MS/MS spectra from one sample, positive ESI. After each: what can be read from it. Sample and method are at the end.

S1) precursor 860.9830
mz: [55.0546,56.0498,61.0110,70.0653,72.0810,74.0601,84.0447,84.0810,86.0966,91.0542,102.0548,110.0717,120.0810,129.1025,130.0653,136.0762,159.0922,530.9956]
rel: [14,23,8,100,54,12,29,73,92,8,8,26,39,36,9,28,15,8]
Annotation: Fragments with one fitting formula: 159.0922 C10H11N2+, 136.0762 C8H10NO+, 130.0653 C9H8N+, 120.0810 C8H10N+, 102.0548 C4H8NO2+, 91.0542 C7H7+, 86.0966 C5H12N+, 84.0810 C5H10N+, 84.0447 C4H6NO+, 74.0601 C3H8NO+, 72.0810 C4H10N+, 70.0653 C4H8N+, 56.0498 C3H6N+, 55.0546 C4H7+. Commonly read as 159.0922 (tryptophan immonium), 136.0762 (tyrosine immonium), 120.0810 (phenylalanine immonium), though other structures fit. No formula scored well. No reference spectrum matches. Eluted at 5.0 min.

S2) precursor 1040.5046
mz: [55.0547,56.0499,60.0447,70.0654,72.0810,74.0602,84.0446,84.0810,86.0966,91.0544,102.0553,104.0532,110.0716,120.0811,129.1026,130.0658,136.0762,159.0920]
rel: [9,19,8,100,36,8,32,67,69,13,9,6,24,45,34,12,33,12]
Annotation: Fragments with one fitting formula: 159.0920 C10H11N2+, 136.0762 C8H10NO+, 130.0658 C9H8N+, 129.1026 C6H13N2O+, 120.0811 C8H10N+, 102.0553 C4H8NO2+, 91.0544 C7H7+, 86.0966 C5H12N+, 84.0810 C5H10N+, 84.0446 C4H6NO+, 74.0602 C3H8NO+, 72.0810 C4H10N+, 70.0654 C4H8N+, 60.0447 C2H6NO+, 56.0499 C3H6N+, 55.0547 C4H7+. Commonly read as 136.0762 (tyrosine immonium), 120.0811 (phenylalanine immonium), 86.0966 (leucine or isoleucine immonium), though other structures fit. No formula scored well. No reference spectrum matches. Eluted at 5.0 min.

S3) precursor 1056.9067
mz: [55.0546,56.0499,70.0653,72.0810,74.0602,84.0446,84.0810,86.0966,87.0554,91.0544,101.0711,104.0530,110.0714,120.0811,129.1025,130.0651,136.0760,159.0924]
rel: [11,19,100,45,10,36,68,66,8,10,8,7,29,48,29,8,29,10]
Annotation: Fragments with one fitting formula: 159.0924 C10H11N2+, 130.0651 C9H8N+, 120.0811 C8H10N+, 110.0714 C5H8N3+, 101.0711 C4H9N2O+, 91.0544 C7H7+, 87.0554 C3H7N2O+, 86.0966 C5H12N+, 84.0810 C5H10N+, 84.0446 C4H6NO+, 74.0602 C3H8NO+, 72.0810 C4H10N+, 70.0653 C4H8N+, 56.0499 C3H6N+, 55.0546 C4H7+. Commonly read as 120.0811 (phenylalanine immonium), 110.0714 (histidine immonium), 86.0966 (leucine or isoleucine immonium), though other structures fit. No formula scored well. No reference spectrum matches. Eluted at 5.0 min.

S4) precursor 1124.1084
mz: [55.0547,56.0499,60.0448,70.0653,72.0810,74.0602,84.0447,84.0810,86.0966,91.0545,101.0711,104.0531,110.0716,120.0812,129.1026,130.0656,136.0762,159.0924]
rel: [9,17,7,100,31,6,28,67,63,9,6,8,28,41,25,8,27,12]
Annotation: Fragments with one fitting formula: 159.0924 C10H11N2+, 136.0762 C8H10NO+, 130.0656 C9H8N+, 129.1026 C6H13N2O+, 120.0812 C8H10N+, 101.0711 C4H9N2O+, 91.0545 C7H7+, 86.0966 C5H12N+, 84.0810 C5H10N+, 84.0447 C4H6NO+, 74.0602 C3H8NO+, 72.0810 C4H10N+, 70.0653 C4H8N+, 60.0448 C2H6NO+, 56.0499 C3H6N+, 55.0547 C4H7+. Commonly read as 136.0762 (tyrosine immonium), 120.0812 (phenylalanine immonium), 86.0966 (leucine or isoleucine immonium), though other structures fit. No formula scored well. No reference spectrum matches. Eluted at 5.0 min.

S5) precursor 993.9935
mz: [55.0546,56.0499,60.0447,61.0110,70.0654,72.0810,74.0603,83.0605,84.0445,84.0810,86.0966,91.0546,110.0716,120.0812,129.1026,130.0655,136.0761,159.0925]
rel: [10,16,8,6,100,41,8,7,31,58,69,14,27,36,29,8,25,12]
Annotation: Fragments with one fitting formula: 136.0761 C8H10NO+, 130.0655 C9H8N+, 129.1026 C6H13N2O+, 120.0812 C8H10N+, 91.0546 C7H7+, 86.0966 C5H12N+, 84.0810 C5H10N+, 84.0445 C4H6NO+, 83.0605 C4H7N2+, 74.0603 C3H8NO+, 72.0810 C4H10N+, 70.0654 C4H8N+, 60.0447 C2H6NO+, 56.0499 C3H6N+, 55.0546 C4H7+. Commonly read as 136.0761 (tyrosine immonium), 120.0812 (phenylalanine immonium), 86.0966 (leucine or isoleucine immonium), though other structures fit. No formula scored well. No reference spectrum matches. Eluted at 5.0 min.

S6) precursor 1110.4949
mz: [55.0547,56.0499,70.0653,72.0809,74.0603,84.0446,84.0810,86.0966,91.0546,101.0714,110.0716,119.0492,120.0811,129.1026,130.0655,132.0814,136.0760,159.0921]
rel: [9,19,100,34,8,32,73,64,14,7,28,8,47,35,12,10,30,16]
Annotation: Fragments with one fitting formula: 159.0921 C10H11N2+, 136.0760 C8H10NO+, 132.0814 C9H10N+, 130.0655 C9H8N+, 129.1026 C6H13N2O+, 120.0811 C8H10N+, 101.0714 C4H9N2O+, 91.0546 C7H7+, 86.0966 C5H12N+, 84.0810 C5H10N+, 84.0446 C4H6NO+, 74.0603 C3H8NO+, 72.0809 C4H10N+, 70.0653 C4H8N+, 56.0499 C3H6N+, 55.0547 C4H7+. Commonly read as 159.0921 (tryptophan immonium), 136.0760 (tyrosine immonium), 120.0811 (phenylalanine immonium), though other structures fit. No formula scored well. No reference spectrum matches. Eluted at 5.0 min.

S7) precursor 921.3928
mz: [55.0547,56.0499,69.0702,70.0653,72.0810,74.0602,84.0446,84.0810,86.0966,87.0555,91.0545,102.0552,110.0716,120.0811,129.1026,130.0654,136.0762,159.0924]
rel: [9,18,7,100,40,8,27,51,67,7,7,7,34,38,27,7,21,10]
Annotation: Fragments with one fitting formula: 159.0924 C10H11N2+, 136.0762 C8H10NO+, 130.0654 C9H8N+, 129.1026 C6H13N2O+, 120.0811 C8H10N+, 102.0552 C4H8NO2+, 91.0545 C7H7+, 87.0555 C3H7N2O+, 86.0966 C5H12N+, 84.0810 C5H10N+, 84.0446 C4H6NO+, 74.0602 C3H8NO+, 72.0810 C4H10N+, 70.0653 C4H8N+, 69.0702 C5H9+, 56.0499 C3H6N+, 55.0547 C4H7+. Commonly read as 136.0762 (tyrosine immonium), 120.0811 (phenylalanine immonium), 86.0966 (leucine or isoleucine immonium), though other structures fit. No formula scored well. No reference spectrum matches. Eluted at 5.0 min.

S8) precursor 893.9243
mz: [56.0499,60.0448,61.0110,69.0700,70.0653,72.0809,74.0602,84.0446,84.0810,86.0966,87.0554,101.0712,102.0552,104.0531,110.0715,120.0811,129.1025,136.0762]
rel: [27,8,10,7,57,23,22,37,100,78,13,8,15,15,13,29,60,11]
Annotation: Fragments with one fitting formula: 136.0762 C8H10NO+, 120.0811 C8H10N+, 102.0552 C4H8NO2+, 101.0712 C4H9N2O+, 87.0554 C3H7N2O+, 86.0966 C5H12N+, 84.0810 C5H10N+, 84.0446 C4H6NO+, 74.0602 C3H8NO+, 72.0809 C4H10N+, 70.0653 C4H8N+, 69.0700 C5H9+, 60.0448 C2H6NO+, 56.0499 C3H6N+. Commonly read as 120.0811 (phenylalanine immonium), 86.0966 (leucine or isoleucine immonium), 84.0810 (lysine or pipecolate immonium), though other structures fit. No formula scored well. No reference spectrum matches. Eluted at 5.0 min.

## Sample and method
Organism or sample type: Mus musculus
Acquired on: Q Exactive
Sample: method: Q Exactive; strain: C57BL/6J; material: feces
Project: Hyperglycemic Gut Antibiotic Resilience
Repository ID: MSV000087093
